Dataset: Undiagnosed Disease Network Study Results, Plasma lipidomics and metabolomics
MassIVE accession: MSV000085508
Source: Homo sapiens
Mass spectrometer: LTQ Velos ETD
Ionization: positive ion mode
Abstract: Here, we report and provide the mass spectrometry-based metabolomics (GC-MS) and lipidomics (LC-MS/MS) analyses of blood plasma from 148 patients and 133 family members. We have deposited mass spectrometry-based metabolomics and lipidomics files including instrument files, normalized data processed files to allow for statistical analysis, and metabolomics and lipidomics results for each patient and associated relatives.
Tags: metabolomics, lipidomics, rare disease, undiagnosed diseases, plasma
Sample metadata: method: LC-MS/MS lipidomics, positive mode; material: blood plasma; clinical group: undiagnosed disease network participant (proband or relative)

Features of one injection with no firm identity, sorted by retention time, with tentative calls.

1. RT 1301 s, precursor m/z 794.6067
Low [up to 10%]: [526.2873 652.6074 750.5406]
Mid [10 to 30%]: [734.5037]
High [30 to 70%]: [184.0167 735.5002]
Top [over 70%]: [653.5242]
Best ion formula, uncertain: C46H85NO7P+. This scan alone may not settle the call.

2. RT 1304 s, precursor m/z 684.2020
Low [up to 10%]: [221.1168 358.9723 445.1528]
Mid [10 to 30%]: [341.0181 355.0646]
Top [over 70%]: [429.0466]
Reads as siloxane background ion. This scan alone may not settle the call. Confidence 0.93.

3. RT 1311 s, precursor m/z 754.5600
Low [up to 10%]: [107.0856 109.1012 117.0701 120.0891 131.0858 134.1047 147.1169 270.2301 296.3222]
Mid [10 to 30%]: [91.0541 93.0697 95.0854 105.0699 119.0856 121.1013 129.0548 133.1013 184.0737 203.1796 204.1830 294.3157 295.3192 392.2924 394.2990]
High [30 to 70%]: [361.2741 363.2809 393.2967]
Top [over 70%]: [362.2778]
Low-mass fragments fit 147.1169 C11H15+, 133.1013 C10H13+, 131.0858 C10H11+, 129.0548 C6H9O3+, 121.1013 C9H13+, 119.0856 C9H11+, 117.0701 C9H9+, 109.1012 C8H13+, 107.0856 C8H11+, 105.0699 C8H9+, 95.0854 C7H11+, 93.0697 C7H9+, 91.0541 C7H7+. Often a marker: 91.0541 (benzyl or tropylium); isomers are possible. No formula scored well. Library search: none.

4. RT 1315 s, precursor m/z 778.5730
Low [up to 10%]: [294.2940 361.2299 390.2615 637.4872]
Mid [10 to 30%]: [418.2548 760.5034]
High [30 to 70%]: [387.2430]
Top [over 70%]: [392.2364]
Best ion formula, uncertain: C45H81NO7P+. This scan alone may not settle the call. Confidence 0.77.

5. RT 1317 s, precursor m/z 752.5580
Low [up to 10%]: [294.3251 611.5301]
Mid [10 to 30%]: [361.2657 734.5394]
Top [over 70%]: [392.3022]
The ion is C43H79NO7P+.

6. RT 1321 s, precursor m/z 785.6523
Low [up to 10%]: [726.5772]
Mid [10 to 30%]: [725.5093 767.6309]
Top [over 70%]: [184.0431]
Likely the lipid SM 40:2;O2 (C45H89N2O6P, [M+H]+). This scan alone may not settle the call. Confidence 0.88.

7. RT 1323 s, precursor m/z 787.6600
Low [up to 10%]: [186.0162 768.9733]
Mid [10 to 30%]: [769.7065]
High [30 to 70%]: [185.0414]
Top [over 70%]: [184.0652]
Tentatively the lipid SM 40:2;O2 (C45H89N2O6P, [M+H]+). The selected precursor is its M+2 isotope peak. Confidence 0.54.

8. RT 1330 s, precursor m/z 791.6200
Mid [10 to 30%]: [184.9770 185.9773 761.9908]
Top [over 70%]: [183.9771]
Best ion formula, uncertain: C47H84NO8+. The selected precursor is its M+1 isotope peak.

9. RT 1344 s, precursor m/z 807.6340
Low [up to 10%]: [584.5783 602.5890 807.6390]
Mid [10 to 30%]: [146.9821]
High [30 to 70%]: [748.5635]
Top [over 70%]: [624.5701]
Tentatively the lipid SM 40:2;O2 (C45H89N2O6P, [M+Na]+). Confidence 0.51.
Assigned peaks: m/z 807.6390 C45H89N2NaO6P+ precursor; m/z 748.5635 C42H80NNaO6P+ (loss of C3H9N); m/z 146.9821 C2H5NaO4P+

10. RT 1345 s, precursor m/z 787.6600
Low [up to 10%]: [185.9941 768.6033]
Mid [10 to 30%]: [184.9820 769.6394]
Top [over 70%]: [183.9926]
Best ion formula, uncertain: C45H90N2O6P+. The selected precursor is its M+2 isotope peak. Confidence 0.52.

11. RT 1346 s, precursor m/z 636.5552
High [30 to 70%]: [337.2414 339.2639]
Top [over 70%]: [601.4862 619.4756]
Best ion formula, uncertain: C39H74NO5+. This scan alone may not settle the call. Some main peaks are unassigned, so the spectrum may be mixed.

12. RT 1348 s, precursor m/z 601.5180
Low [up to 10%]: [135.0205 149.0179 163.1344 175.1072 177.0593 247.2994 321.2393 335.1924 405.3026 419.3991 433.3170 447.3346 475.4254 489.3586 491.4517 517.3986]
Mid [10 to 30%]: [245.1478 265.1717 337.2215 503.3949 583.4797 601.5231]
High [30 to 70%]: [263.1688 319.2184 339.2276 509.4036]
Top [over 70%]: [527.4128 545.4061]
Best ion formula, uncertain: C39H69O4+. This scan alone may not settle the call. Some main peaks are unassigned, so the spectrum may be mixed.

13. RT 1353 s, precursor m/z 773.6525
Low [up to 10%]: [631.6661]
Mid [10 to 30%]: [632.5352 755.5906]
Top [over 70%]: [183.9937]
Best ion formula, uncertain: C44H90N2O6P+.

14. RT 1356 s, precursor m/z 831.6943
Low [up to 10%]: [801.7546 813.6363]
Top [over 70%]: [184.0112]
Best ion formula, uncertain: C47H96N2O7P+. This scan alone may not settle the call.

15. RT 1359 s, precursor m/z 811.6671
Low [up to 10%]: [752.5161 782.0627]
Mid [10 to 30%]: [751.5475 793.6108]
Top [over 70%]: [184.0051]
Best ion formula, uncertain: C47H92N2O6P+. This scan alone may not settle the call.

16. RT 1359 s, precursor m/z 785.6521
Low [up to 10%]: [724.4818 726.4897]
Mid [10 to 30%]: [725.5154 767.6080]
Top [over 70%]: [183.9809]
Best ion formula, uncertain: C45H90N2O6P+.

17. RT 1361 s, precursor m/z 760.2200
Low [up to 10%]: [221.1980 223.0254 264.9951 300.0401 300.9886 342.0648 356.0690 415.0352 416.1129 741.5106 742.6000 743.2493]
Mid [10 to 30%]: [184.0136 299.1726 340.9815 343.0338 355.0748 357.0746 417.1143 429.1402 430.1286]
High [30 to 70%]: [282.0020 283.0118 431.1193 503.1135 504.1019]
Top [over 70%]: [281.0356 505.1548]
Reads as siloxane background ion. This scan alone may not settle the call. Confidence 0.93.

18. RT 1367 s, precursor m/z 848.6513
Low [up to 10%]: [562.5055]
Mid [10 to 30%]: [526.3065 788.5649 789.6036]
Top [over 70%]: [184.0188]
Best ion formula, uncertain: C50H91NO7P+. This scan alone may not settle the call. Some main peaks are unassigned, so the spectrum may be mixed.

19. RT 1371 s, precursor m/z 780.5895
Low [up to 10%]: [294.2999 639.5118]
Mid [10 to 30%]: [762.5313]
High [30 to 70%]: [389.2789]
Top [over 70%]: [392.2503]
Likely the lipid PE 40:3 (C45H84NO8P, [M+H-H2O]+). Confidence 0.72.
Assigned peaks: m/z 639.5118 C38H72O5P+ (loss of C7H11NO2)
